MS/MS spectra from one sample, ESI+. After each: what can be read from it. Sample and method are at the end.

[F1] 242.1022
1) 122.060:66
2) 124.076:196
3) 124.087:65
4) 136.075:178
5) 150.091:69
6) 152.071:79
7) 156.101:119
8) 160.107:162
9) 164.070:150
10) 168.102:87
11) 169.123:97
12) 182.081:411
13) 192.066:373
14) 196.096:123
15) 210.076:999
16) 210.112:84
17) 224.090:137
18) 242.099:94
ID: Likely formula C11H15NO5 ([M+H]+, ion C11H16NO5+). Retention 3.1 min.
Fragment ions: m/z 122.060 C7H8NO+; m/z 124.076 C7H10NO+; m/z 136.075 C8H10NO+; m/z 150.091 C9H12NO+; m/z 152.071 C8H10NO2+; m/z 156.101 C8H14NO2+; m/z 164.070 C9H10NO2+; m/z 168.102 C9H14NO2+; m/z 182.081 C9H12NO3+; m/z 192.066 C10H10NO3+; m/z 210.076 C10H12NO4+

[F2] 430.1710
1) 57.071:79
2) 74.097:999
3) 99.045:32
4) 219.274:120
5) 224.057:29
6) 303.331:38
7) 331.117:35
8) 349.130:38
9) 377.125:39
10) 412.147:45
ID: Ion formula probably C19H28NO10+. Retention 3.0 min.
Fragment ions: m/z 57.071 C4H9+

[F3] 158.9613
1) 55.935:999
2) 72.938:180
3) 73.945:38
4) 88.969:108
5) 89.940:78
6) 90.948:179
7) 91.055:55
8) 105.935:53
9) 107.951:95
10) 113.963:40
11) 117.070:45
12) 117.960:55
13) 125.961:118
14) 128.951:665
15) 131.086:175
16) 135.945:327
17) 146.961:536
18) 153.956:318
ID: Likely inorganic or metal-containing ion. Retention 3.0 min.

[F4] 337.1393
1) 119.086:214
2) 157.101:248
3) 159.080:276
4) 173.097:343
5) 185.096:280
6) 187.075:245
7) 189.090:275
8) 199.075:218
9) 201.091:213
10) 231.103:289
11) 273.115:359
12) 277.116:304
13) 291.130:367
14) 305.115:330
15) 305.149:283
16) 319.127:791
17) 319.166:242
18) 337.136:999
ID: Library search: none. No formula scored well. Neutral losses: CH4O to 305.115. By mass alone: 157.101 C12H13+, 119.086 C9H11+. Retention 2.8 min.

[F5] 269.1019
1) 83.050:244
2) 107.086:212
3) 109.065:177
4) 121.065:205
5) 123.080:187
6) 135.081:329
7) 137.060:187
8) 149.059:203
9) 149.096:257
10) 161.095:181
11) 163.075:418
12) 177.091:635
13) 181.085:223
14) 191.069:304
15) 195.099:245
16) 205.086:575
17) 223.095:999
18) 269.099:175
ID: Likely formula C13H16O6 ([M+H]+, ion C13H17O6+). Retention 3.0 min.
Fragment ions: m/z 83.050 C5H7O+; m/z 107.086 C8H11+; m/z 109.065 C7H9O+; m/z 121.065 C8H9O+; m/z 123.080 C8H11O+; m/z 135.081 C9H11O+; m/z 137.060 C8H9O2+; m/z 149.059 C9H9O2+; m/z 149.096 C10H13O+; m/z 163.075 C10H11O2+; m/z 177.091 C11H13O2+; m/z 181.085 C10H13O3+; m/z 205.086 C12H13O3+; m/z 269.099 C13H17O6+ precursor

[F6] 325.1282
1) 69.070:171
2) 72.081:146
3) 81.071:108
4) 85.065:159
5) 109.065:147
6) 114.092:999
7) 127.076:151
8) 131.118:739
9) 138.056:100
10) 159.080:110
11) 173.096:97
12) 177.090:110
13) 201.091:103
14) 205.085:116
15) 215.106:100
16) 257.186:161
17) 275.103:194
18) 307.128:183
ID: Likely formula C16H20O7 ([M+H]+, ion C16H21O7+). Some main peaks are unassigned, so the spectrum may be mixed. Retention 3.0 min.

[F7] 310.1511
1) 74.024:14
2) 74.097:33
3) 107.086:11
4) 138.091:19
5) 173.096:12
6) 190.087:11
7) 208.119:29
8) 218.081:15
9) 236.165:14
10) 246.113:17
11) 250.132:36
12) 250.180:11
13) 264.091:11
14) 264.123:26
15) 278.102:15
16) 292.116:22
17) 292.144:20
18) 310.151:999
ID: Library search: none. No formula scored well. Neutral losses: C2H4O2 to 250.132. By mass alone: 173.096 C12H13O+, 138.091 C8H12NO+, 107.086 C8H11+, 74.097 C4H12N+, 74.024 C2H4NO2+. Retention 2.8 min.

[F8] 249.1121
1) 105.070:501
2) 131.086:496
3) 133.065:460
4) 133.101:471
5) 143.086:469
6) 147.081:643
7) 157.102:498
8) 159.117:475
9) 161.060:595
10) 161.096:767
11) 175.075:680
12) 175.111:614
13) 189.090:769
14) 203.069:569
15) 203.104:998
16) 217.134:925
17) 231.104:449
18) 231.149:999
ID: Composition C14H17O4+; not identified further. Retention 3.0 min.
Fragment ions: m/z 105.070 C8H9+; m/z 131.086 C10H11+; m/z 133.065 C9H9O+; m/z 133.101 C10H13+; m/z 143.086 C11H11+; m/z 147.081 C10H11O+; m/z 157.102 C12H13+; m/z 159.117 C12H15+; m/z 161.060 C10H9O2+; m/z 161.096 C11H13O+; m/z 175.075 C11H11O2+; m/z 175.111 C12H15O+

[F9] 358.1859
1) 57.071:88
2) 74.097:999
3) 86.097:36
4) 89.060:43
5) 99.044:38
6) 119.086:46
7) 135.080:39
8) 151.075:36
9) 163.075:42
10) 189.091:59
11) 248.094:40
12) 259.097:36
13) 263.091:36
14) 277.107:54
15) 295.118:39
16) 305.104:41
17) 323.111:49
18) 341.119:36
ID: Ion formula probably C17H28NO7+. Retention 3.0 min.
Fragment ions: m/z 57.071 C4H9+; m/z 74.097 C4H12N+; m/z 89.060 C4H9O2+; m/z 119.086 C9H11+; m/z 163.075 C10H11O2+; m/z 189.091 C12H13O2+; m/z 277.107 C15H17O5+

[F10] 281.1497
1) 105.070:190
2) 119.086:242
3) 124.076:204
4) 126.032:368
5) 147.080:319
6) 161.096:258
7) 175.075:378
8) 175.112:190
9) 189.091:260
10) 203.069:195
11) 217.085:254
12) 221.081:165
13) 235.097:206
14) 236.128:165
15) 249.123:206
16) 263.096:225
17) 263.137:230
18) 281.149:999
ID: Ion formula probably C14H21N2O4+. This scan alone may not settle the call. Retention 2.9 min.
Fragment ions: m/z 105.070 C8H9+; m/z 119.086 C9H11+; m/z 124.076 C7H10NO+; m/z 126.032 C6H6O3+•; m/z 147.080 C10H11O+; m/z 161.096 C11H13O+; m/z 175.075 C11H11O2+; m/z 175.112 C12H15O+; m/z 189.091 C12H13O2+; m/z 221.081 C12H13O4+; m/z 235.097 C13H15O4+; m/z 236.128 C13H18NO3+; m/z 249.123 C13H17N2O3+; m/z 281.149 C14H21N2O4+ precursor

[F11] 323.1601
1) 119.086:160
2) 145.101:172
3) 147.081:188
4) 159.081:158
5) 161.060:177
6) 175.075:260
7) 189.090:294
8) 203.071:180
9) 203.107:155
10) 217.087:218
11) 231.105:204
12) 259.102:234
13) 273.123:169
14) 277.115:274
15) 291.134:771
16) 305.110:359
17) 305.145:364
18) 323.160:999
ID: Ion formula probably C16H23N2O5+. Retention 2.8 min.
Fragment ions: m/z 119.086 C9H11+; m/z 145.101 C11H13+; m/z 147.081 C10H11O+; m/z 159.081 C11H11O+; m/z 161.060 C10H9O2+; m/z 175.075 C11H11O2+; m/z 203.071 C12H11O3+; m/z 203.107 C13H15O2+; m/z 273.123 C15H17N2O3+; m/z 291.134 C15H19N2O4+; m/z 323.160 C16H23N2O5+ precursor

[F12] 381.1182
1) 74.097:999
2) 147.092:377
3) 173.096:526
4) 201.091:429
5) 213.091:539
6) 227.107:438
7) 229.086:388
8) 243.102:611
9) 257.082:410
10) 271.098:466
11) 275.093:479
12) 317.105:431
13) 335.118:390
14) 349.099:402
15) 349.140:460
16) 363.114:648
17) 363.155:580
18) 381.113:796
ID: Ion formula probably C18H21O9+. Retention 2.9 min.
Possible structures for C18H20O9 [M+H]+ (probability): CC12C(=O)OC3C1C(C)(C1=CC(=O)OC(C(O)CO)C14OC34)C1OC1C2O 19%; something else 81%
Fragment ions: m/z 173.096 C12H13O+; m/z 201.091 C13H13O2+; m/z 213.091 C14H13O2+; m/z 227.107 C15H15O2+; m/z 229.086 C14H13O3+; m/z 243.102 C15H15O3+; m/z 257.082 C15H13O4+; m/z 271.098 C16H15O4+; m/z 275.093 C15H15O5+

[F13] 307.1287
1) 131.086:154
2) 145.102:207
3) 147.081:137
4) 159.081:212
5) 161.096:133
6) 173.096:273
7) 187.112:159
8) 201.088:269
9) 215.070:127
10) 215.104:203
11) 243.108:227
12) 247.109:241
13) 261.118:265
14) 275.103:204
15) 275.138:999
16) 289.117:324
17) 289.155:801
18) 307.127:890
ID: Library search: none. No formula scored well. Neutral losses: CH4O to 275.103. By mass alone: 161.096 C11H13O+, 145.102 C11H13+, 131.086 C10H11+. Retention 2.9 min.

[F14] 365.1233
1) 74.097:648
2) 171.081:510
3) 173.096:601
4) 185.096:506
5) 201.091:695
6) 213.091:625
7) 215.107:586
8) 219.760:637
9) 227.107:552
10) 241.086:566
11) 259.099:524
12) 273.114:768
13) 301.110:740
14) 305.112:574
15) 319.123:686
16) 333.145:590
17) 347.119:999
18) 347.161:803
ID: Ion formula probably C18H21O8+. This scan alone may not settle the call. Retention 2.9 min.
Fragment ions: m/z 171.081 C12H11O+; m/z 173.096 C12H13O+; m/z 185.096 C13H13O+; m/z 201.091 C13H13O2+; m/z 213.091 C14H13O2+; m/z 215.107 C14H15O2+; m/z 227.107 C15H15O2+; m/z 241.086 C15H13O3+

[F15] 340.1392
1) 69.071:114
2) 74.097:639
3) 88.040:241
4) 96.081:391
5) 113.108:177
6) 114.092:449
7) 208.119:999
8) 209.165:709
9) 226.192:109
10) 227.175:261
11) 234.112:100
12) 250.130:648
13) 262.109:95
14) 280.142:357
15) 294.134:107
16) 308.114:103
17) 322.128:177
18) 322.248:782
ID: Likely formula C16H21NO7 ([M+H]+, ion C16H22NO7+). Retention 3.0 min.

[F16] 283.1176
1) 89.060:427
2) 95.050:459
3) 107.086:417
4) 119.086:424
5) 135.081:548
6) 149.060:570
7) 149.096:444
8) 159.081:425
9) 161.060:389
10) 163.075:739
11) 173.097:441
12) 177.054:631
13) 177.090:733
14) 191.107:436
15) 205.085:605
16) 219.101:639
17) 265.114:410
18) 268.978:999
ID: Likely formula C14H18O6 ([M+H]+, ion C14H19O6+). Retention 2.9 min.
Fragment ions: m/z 89.060 C4H9O2+; m/z 95.050 C6H7O+; m/z 107.086 C8H11+; m/z 119.086 C9H11+; m/z 135.081 C9H11O+; m/z 149.060 C9H9O2+; m/z 149.096 C10H13O+; m/z 159.081 C11H11O+; m/z 161.060 C10H9O2+; m/z 163.075 C10H11O2+; m/z 173.097 C12H13O+; m/z 191.107 C12H15O2+

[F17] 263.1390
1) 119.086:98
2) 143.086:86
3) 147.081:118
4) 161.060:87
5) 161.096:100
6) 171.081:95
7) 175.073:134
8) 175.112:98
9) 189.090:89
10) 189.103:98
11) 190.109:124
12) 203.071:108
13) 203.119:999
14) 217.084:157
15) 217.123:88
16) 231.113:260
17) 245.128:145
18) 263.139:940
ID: Likely formula C14H18N2O3 ([M+H]+, ion C14H19N2O3+). Retention 2.8 min.
Fragment ions: m/z 119.086 C9H11+; m/z 143.086 C11H11+; m/z 147.081 C10H11O+; m/z 161.060 C10H9O2+; m/z 161.096 C11H13O+; m/z 171.081 C12H11O+; m/z 175.112 C12H15O+; m/z 189.103 C11H13N2O+; m/z 203.071 C12H11O3+; m/z 203.119 C12H15N2O+; m/z 231.113 C13H15N2O2+; m/z 263.139 C14H19N2O3+ precursor

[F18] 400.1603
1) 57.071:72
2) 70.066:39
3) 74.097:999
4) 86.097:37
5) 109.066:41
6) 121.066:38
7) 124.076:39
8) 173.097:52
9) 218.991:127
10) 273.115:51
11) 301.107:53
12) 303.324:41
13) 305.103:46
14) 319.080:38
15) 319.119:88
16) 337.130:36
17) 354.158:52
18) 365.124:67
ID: Ion formula probably C18H26NO9+. Retention 2.8 min.
Fragment ions: m/z 57.071 C4H9+; m/z 74.097 C4H12N+; m/z 109.066 C7H9O+; m/z 173.097 C12H13O+; m/z 301.107 C17H17O5+; m/z 305.103 C16H17O6+; m/z 319.119 C17H19O6+; m/z 365.124 C18H21O8+

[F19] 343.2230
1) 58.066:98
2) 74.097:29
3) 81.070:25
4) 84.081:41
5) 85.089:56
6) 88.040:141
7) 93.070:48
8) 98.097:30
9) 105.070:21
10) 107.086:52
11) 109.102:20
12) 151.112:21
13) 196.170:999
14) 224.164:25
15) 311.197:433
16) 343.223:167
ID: Ion formula probably C17H31N2O5+. Another ion of the same compound would help confirm this. Retention 2.9 min.
Fragment ions: m/z 58.066 C3H8N+; m/z 84.081 C5H10N+; m/z 88.040 C3H6NO2+; m/z 93.070 C7H9+; m/z 107.086 C8H11+; m/z 196.170 C12H22NO+; m/z 311.197 C16H27N2O4+; m/z 343.223 C17H31N2O5+ precursor

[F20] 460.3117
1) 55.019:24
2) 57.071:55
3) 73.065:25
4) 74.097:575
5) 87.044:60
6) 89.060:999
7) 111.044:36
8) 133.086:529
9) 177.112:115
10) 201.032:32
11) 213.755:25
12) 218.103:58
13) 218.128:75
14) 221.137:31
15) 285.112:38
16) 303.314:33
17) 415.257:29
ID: Ion formula probably C20H46NO10+. Retention 3.1 min.
Fragment ions: m/z 57.071 C4H9+; m/z 87.044 C4H7O2+; m/z 89.060 C4H9O2+; m/z 133.086 C6H13O3+; m/z 177.112 C8H17O4+; m/z 218.103 C9H16NO5+

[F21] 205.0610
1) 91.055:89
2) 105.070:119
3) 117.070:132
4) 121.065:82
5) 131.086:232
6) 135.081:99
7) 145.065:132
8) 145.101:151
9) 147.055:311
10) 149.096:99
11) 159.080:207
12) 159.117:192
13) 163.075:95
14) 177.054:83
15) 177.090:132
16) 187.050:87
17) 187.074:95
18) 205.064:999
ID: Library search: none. No formula scored well. Neutral losses: H2O to 187.050. By mass alone: 121.065 C8H9O+, 117.070 C9H9+, 105.070 C8H9+, 91.055 C7H7+. Retention 2.9 min.

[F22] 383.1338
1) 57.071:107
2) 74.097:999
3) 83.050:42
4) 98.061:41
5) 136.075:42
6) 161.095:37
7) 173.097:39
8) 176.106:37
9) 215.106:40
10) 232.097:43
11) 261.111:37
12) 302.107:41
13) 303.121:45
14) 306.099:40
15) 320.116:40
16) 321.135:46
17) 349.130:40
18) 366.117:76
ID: Composition C18H23O9+; not identified further. This scan alone may not settle the call. Some main peaks are unassigned, so the spectrum may be mixed. Retention 3.0 min.

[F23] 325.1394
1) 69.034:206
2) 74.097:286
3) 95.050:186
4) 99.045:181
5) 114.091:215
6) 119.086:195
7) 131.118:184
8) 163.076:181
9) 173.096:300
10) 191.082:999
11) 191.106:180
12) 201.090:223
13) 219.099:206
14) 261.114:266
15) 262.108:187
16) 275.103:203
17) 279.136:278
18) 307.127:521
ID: Ion formula probably C15H21N2O6+. This scan alone may not settle the call. Retention 3.1 min.
Fragment ions: m/z 69.034 C4H5O+; m/z 74.097 C4H12N+; m/z 95.050 C6H7O+; m/z 99.045 C5H7O2+; m/z 114.091 C6H12NO+; m/z 119.086 C9H11+; m/z 131.118 C6H15N2O+; m/z 163.076 C10H11O2+; m/z 173.096 C12H13O+; m/z 191.082 C10H11N2O2+; m/z 191.106 C12H15O2+; m/z 262.108 C14H16NO4+; m/z 275.103 C14H15N2O4+

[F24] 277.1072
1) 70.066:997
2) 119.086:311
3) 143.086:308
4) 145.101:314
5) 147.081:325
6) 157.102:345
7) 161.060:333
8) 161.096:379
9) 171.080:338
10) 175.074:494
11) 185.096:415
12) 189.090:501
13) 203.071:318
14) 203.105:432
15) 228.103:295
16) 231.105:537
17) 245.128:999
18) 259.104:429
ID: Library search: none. No formula scored well. By mass alone: 157.102 C12H13+, 145.101 C11H13+, 143.086 C11H11+, 119.086 C9H11+, 70.066 C4H8N+. Retention 2.8 min.

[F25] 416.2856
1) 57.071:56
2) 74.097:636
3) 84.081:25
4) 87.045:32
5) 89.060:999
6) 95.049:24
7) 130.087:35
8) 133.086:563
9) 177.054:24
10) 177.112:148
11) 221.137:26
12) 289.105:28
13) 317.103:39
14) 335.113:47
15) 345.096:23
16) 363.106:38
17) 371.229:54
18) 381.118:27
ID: Ion formula probably C18H42NO9+. Retention 2.8 min.
Fragment ions: m/z 57.071 C4H9+; m/z 89.060 C4H9O2+; m/z 133.086 C6H13O3+; m/z 177.112 C8H17O4+; m/z 371.229 C16H35O9+

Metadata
Source given for the study: environmental samples
Mass spectrometer: Q Exactive HF
Preparation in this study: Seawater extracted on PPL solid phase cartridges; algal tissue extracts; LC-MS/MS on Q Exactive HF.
Material: seawater dissolved organic matter
Setting: kelp forest site 1
Extract: PPL solid phase extraction
Water position: Mid_water
Title: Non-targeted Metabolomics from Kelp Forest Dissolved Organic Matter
